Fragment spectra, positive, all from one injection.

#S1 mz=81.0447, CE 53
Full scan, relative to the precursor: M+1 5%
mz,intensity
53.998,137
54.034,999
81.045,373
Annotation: Precursor loses HCN to 54.034. C4H5N2+; most likely C4H4N2 as [M+H]+. No structure assigned. Confidence 0.88. It comes off at 1 s.
Candidates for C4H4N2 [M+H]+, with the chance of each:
- Pyrimidine, c1cncnc1: 29%
- Pyridazine, c1ccnnc1: 7%
- Pyrazine, c1cnccn1: 7%
- other: 57%

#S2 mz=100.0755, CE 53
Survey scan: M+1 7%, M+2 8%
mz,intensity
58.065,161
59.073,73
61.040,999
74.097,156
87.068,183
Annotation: Precursor loses C2H2O to 58.065. C5H10NO+; most likely C5H9NO as [M+H]+. No structure assigned. Much of the strong signal is not assigned to this ion. It comes off at 11 s.

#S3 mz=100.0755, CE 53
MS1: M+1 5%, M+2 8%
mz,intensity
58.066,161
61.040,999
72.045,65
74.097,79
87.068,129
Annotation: Precursor loses C2H2O to 58.066. C5H10NO+; most likely C5H9NO as [M+H]+. No structure assigned. Much of the strong signal is not assigned to this ion. It comes off at 18 s.

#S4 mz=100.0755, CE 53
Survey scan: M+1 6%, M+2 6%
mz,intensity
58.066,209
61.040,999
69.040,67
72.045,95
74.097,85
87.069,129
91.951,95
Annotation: Precursor loses C2H2O to 58.066. Assigned ions: 72.045 C3H6NO+, 58.066 C3H8N+. Composition C5H10NO+; not identified further. Much of the strong signal is not assigned to this ion. It comes off at 36 s.

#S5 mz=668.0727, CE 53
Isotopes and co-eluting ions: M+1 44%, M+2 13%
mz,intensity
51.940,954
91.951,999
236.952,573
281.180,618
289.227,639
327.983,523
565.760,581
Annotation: Reads as inorganic or metal-containing ion. Confidence 0.65. It comes off at 39 s.

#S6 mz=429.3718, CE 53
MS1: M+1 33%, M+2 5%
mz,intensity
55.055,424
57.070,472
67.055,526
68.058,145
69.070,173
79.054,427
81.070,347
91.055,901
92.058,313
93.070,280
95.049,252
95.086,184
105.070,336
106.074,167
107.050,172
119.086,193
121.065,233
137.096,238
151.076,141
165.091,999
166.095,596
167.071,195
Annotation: Fragments: 165.091 C10H13O2+, 91.055 C7H7+, 67.055 C5H7+. Tentative composition C29H49O2+. Confidence 0.89. It comes off at 54 s.

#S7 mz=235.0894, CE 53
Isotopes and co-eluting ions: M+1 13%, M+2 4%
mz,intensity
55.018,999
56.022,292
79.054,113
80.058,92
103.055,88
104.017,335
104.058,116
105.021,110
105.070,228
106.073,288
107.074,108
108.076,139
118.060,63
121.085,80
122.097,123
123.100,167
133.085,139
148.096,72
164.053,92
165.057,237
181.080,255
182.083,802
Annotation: Tentative composition C12H15N2OS+. Confidence 0.68. It comes off at 56 s.
Candidates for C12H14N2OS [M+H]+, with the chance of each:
- 2-(2,6-dimethylphenyl)imino-1,3-thiazinan-4-one, Cc1cccc(C)c1N=C1NC(=O)CCS1: 39%
- 2-(2,4-dimethylphenyl)imino-1,3-thiazinan-4-one, Cc1ccc(N=C2NC(=O)CCS2)c(C)c1: 12%
- other: 49%

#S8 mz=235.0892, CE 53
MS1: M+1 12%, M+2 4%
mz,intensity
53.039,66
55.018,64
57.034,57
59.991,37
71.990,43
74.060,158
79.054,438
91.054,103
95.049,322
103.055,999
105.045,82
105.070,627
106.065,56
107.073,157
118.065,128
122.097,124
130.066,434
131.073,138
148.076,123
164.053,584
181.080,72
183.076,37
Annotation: C12H15N2OS+; most likely C12H14N2OS as [M+H]+. No structure assigned. Class: Benzene and substituted derivatives. A better scan would help confirm this. Confidence 0.91. It comes off at 60 s.
Candidates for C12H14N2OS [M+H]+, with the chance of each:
- 2-(2,6-dimethylphenyl)imino-1,3-thiazinan-4-one, Cc1cccc(C)c1N=C1NC(=O)CCS1: 44%
- 2-(2,4-dimethylphenyl)imino-1,3-thiazinan-4-one, Cc1ccc(N=C2NC(=O)CCS2)c(C)c1: 12%
- other: 44%

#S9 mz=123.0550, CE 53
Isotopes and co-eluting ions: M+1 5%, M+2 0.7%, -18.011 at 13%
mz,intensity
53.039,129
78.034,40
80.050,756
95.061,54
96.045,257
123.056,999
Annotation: Precursor loses HCN to 96.045, HNCO to 80.050. Peaks explained: 96.045 C5H6NO+, 80.050 C5H6N+. Likely Nicotinamide, NC(=O)c1cccnc1 (C6H6N2O, [M+H]+). Class: Pyridines and derivatives. Confidence 0.71. It comes off at 74 s.
Candidates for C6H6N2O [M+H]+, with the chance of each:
- Nicotinamide, NC(=O)c1cccnc1: 71%
- Isonicotinamide, NC(=O)c1ccncc1: 4%
- other: 25%

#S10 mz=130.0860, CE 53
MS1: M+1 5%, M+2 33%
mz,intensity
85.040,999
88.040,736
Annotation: Precursor loses C3H6 to 88.040. Composition C6H12NO2+; not identified further. A better scan would help confirm this. It comes off at 80 s.

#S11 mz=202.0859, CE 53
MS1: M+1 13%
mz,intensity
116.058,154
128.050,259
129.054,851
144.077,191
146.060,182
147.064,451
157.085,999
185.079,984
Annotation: Main product ions: 146.060 C9H8NO+, 128.050 C9H6N+. Tentative composition C12H12NO2+. Much of the strong signal is not assigned to this ion. It comes off at 80 s.

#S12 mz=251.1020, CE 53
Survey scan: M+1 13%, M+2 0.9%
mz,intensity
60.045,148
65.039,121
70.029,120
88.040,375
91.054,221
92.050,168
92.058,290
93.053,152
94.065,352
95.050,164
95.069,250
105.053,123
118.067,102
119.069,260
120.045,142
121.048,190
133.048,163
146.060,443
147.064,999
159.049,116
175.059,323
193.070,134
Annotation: Composition C12H15N2O4+; not identified further. A better scan would help confirm this. It comes off at 94 s.

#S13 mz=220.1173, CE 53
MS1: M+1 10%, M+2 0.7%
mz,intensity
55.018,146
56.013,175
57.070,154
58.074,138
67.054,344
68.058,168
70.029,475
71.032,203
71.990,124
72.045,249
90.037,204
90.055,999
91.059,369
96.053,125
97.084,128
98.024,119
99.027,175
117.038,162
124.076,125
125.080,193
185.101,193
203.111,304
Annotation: Main product ions: 90.055 C3H8NO2+, 72.045 C3H6NO+, 70.029 C3H4NO+, 67.054 C5H7+. Likely pantothenic acid, CC(C)(CO)C(O)C(=O)NCCC(=O)O (C9H17NO5, [M+H]+). Confidence 0.77. It comes off at 108 s.
Candidates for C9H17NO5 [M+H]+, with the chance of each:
- pantothenic acid, CC(C)(CO)C(O)C(=O)NCCC(=O)O: 77%
- 3-[(2,4-dihydroxy-4-methylpentanoyl)amino]propanoic acid, CC(C)(O)CC(O)C(=O)NCCC(=O)O: 3%
- other: 20%

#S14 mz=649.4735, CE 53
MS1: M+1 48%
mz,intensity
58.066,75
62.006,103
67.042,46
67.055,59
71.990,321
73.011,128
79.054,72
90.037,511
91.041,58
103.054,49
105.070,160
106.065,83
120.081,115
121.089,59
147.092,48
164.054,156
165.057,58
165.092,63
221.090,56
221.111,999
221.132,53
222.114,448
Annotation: No confident formula. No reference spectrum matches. It comes off at 117 s.

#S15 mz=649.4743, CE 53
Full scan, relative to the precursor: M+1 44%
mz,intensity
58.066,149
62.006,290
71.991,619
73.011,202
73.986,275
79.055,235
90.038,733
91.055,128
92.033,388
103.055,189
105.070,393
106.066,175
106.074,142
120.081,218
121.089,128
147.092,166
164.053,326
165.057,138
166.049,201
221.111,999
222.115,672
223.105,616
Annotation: No confident formula. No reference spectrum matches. It comes off at 120 s.

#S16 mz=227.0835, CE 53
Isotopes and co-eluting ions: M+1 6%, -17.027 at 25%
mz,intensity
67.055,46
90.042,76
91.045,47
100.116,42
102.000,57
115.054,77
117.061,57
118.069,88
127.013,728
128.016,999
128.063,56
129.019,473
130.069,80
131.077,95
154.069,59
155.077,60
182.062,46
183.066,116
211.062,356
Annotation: Likely iron adduct ion: FeC9H19N2O+. A better scan would help confirm this. Confidence 0.82. It comes off at 123 s.

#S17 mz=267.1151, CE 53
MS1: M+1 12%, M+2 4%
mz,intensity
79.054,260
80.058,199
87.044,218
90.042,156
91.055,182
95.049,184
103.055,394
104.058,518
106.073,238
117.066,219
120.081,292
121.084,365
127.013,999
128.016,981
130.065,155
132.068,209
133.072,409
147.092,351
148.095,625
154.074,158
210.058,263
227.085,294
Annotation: No confident formula. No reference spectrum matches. It comes off at 143 s.

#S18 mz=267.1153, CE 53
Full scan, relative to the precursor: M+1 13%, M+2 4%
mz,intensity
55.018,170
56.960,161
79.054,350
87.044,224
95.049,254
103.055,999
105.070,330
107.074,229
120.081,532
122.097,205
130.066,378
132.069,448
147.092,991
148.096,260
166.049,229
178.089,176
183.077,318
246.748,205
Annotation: Tentative composition C13H19N2O2S+. Confidence 0.52. It comes off at 146 s.
Candidates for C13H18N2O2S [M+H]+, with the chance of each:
- COCCC(=O)SC(N)=Nc1c(C)cccc1C: 8%
- COC(=O)CCSC(N)=Nc1c(C)cccc1C (in silico): 7%
- other: 85%

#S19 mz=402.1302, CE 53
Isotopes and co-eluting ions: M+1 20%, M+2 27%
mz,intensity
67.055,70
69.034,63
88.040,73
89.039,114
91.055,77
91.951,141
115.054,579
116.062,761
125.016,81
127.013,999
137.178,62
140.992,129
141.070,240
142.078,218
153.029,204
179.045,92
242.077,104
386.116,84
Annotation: No confident formula. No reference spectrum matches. It comes off at 159 s.

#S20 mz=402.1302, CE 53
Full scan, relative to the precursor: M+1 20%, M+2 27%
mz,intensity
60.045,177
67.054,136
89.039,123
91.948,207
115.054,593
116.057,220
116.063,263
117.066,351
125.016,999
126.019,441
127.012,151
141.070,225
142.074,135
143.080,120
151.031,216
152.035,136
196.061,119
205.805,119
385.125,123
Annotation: No confident formula. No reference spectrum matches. It comes off at 160 s.

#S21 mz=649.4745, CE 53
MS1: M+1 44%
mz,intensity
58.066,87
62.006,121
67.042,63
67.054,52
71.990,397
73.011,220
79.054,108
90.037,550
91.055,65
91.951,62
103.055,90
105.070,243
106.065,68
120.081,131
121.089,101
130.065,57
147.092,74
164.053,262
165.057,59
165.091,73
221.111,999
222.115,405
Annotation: No confident formula. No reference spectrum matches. It comes off at 162 s.

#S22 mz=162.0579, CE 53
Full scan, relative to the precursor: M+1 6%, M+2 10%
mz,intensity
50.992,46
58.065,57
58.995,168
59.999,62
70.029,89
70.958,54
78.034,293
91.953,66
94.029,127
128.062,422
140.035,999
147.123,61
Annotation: Composition C6H12NO2S+; not identified further. A better scan would help confirm this. Much of the strong signal is not assigned to this ion. It comes off at 169 s.

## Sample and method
Organism: Rattus norvegicus
MS platform: Thermo Q Exactive Orbitrap
Time: 3 weeks treatment
Health: control (group housed)
Treatment: vehicle (saline)
Material: serum
This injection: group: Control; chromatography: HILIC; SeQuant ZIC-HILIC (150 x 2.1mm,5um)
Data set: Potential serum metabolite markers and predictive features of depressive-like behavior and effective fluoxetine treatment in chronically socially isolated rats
